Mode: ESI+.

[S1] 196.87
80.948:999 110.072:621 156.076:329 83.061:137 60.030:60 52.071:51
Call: No formula scored well. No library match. Eluted at 751 s.

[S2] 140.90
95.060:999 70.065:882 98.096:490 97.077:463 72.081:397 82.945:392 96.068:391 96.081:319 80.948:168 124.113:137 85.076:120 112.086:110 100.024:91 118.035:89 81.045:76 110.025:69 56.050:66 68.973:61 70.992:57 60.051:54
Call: No formula scored well. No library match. Eluted at 751 s.

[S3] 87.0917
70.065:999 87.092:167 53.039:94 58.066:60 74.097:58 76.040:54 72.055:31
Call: Low-mass fragments fit 70.065 C4H8N+, 58.066 C3H8N+. No formula scored well. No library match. Eluted at 776 s.

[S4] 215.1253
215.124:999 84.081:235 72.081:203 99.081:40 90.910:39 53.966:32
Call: Low-mass fragments fit 84.081 C5H10N+, 72.081 C4H10N+. No formula scored well. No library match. Eluted at 784 s.

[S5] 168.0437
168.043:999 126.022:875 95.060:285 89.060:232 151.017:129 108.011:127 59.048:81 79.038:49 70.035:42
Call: Low-mass fragments fit 95.060 C5H7N2+, 89.060 C4H9O2+. No formula scored well. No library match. Eluted at 794 s.

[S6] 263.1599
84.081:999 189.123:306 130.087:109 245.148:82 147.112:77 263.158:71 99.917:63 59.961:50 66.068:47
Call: Low-mass fragments fit 130.087 C6H12NO2+, 84.081 C5H10N+. No formula scored well. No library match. Eluted at 843 s.

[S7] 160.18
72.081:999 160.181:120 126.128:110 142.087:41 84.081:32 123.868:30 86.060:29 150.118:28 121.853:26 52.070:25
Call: Low-mass fragments fit 72.081 C4H10N+. No formula scored well. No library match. Eluted at 874 s.

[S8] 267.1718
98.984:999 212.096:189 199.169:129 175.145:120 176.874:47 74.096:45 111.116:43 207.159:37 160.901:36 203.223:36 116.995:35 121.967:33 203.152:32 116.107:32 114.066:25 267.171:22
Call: No formula scored well. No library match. Eluted at 946 s.

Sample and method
Organism: Homo sapiens
Mass spectrometer: Q Exactive
Study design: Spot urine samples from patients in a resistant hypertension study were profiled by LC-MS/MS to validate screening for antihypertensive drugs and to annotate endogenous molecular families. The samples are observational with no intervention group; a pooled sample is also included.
Smoking: NonSmoker
Method: pHILIC, Q Exactive, positive mode MS/MS
Material: urine
Clinical group: resistant hypertension patients
Extract: chloroform/methanol/water (1:3:1)
Data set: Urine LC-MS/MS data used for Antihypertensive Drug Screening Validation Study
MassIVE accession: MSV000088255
